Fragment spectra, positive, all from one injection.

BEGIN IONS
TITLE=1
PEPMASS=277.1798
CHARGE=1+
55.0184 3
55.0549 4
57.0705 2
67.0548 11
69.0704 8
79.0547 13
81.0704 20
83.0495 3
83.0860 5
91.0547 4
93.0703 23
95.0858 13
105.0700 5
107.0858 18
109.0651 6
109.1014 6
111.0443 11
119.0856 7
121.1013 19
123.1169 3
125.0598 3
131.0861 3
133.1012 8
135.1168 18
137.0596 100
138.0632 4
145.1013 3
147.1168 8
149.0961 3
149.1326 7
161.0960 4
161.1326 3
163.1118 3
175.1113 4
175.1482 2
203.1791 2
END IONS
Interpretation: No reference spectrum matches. No formula scored well. Small ions: 149.1326 C11H17+, 119.0856 C9H11+, 111.0443 C6H7O2+, 109.1014 C8H13+, 109.0651 C7H9O+, 107.0858 C8H11+, 105.0700 C8H9+, 95.0858 C7H11+, 93.0703 C7H9+, 81.0704 C6H9+, 79.0547 C6H7+, 69.0704 C5H9+, 67.0548 C5H7+. RT 313 s.

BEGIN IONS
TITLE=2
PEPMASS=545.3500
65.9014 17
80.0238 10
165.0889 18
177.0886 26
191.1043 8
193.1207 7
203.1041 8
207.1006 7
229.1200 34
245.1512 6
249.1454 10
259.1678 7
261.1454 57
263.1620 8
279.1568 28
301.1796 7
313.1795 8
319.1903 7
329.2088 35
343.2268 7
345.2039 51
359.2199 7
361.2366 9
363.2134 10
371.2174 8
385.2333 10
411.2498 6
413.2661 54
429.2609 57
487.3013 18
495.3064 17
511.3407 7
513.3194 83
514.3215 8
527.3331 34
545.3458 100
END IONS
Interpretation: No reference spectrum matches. No formula scored well. Small ions: 80.0238 C3H2N3+. RT 305 s.

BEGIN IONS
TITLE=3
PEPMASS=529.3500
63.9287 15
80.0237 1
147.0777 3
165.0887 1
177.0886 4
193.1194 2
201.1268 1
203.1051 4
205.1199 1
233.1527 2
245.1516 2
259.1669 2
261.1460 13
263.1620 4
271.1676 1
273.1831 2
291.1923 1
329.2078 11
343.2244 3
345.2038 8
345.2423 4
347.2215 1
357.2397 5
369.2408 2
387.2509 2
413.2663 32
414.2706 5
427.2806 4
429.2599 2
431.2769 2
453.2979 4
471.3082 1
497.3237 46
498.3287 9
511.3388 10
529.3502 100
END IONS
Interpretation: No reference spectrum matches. No formula scored well. RT 310 s.

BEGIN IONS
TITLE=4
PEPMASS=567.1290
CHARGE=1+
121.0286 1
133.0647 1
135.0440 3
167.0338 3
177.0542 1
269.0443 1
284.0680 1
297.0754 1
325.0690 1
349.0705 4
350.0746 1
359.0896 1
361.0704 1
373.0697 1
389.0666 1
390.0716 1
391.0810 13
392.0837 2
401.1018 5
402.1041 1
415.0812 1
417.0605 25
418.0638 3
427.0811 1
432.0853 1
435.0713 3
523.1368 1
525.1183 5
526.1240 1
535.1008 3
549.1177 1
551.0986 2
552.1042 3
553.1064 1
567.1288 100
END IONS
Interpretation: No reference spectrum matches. No formula scored well. RT 304 s.

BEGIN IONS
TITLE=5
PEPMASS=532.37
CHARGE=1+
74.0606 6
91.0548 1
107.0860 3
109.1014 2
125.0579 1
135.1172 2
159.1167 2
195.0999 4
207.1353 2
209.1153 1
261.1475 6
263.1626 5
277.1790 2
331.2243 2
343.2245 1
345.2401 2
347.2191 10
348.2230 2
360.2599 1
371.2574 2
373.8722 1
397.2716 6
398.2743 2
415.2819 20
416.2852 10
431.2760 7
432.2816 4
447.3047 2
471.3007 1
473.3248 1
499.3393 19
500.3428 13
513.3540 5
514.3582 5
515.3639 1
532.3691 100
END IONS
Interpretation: Likely formula C30H52O6 ([M+Na]+, ion C30H52NaO6+). What was isolated is the M+1 isotope of that ion. Confidence 0.79. RT 304 s.

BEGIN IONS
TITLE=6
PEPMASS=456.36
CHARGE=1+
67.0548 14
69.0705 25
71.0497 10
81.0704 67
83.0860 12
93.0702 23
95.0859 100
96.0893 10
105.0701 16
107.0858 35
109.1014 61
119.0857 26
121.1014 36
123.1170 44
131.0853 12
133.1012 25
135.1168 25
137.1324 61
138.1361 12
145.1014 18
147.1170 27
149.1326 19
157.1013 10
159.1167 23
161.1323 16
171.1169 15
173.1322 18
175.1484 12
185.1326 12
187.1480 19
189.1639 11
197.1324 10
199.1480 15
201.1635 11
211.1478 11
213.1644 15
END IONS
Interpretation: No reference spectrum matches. No formula scored well. Small ions: 173.1322 C13H17+, 171.1169 C13H15+, 161.1323 C12H17+, 159.1167 C12H15+, 157.1013 C12H13+, 149.1326 C11H17+, 145.1014 C11H13+, 137.1324 C10H17+, 131.0853 C10H11+, 123.1170 C9H15+, 119.0857 C9H11+, 109.1014 C8H13+, 107.0858 C8H11+, 105.0701 C8H9+, 95.0859 C7H11+, 93.0702 C7H9+, 83.0860 C6H11+, 81.0704 C6H9+, 71.0497 C4H7O+, 69.0705 C5H9+, 67.0548 C5H7+. RT 312 s.

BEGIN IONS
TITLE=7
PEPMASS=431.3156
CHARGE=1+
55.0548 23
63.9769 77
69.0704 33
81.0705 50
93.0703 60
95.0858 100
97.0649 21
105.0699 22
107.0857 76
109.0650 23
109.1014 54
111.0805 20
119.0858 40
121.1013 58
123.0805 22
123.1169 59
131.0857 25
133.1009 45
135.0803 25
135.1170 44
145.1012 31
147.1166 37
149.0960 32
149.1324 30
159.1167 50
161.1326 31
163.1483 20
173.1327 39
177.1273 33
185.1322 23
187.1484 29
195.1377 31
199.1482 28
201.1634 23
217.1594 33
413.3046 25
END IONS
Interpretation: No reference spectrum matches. No formula scored well. Small ions: 173.1327 C13H17+, 163.1483 C12H19+, 161.1326 C12H17+, 159.1167 C12H15+, 149.1324 C11H17+, 145.1012 C11H13+, 131.0857 C10H11+, 123.1169 C9H15+, 123.0805 C8H11O+, 119.0858 C9H11+, 111.0805 C7H11O+, 109.1014 C8H13+, 109.0650 C7H9O+, 107.0857 C8H11+, 105.0699 C8H9+, 97.0649 C6H9O+, 95.0858 C7H11+, 93.0703 C7H9+, 81.0705 C6H9+, 69.0704 C5H9+, 55.0548 C4H7+. RT 309 s.

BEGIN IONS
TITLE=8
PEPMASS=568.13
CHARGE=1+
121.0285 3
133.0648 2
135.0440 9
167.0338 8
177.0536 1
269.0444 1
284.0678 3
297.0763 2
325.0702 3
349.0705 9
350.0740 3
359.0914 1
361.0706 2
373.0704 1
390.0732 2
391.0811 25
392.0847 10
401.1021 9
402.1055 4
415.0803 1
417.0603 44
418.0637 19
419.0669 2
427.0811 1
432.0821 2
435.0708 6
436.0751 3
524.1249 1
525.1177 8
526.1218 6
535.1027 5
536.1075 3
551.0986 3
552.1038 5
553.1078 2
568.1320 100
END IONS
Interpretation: [M+H]+ of C32H22O10; a weak lead is putraflavone, COc1ccc(-c2cc(=O)c3c(O)cc(O)c(-c4cc(-c5cc(=O)c6c(O)cc(OC)cc6o5)ccc4O)c3o2)cc1 or something close to it. Likely class: Flavonoids. What was isolated is the M+1 isotope of that ion. Confidence 0.51. RT 304 s.

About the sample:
Sample origin: Euphorbiaceae
MS platform: Q-Exactive Plus
Preparation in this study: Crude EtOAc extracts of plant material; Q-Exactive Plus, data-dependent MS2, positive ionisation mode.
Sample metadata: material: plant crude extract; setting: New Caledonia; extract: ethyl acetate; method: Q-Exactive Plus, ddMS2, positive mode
Dataset: New Caledonian Euphorbiaceae part1
Tags: euphorbiaceae, new-caledonia
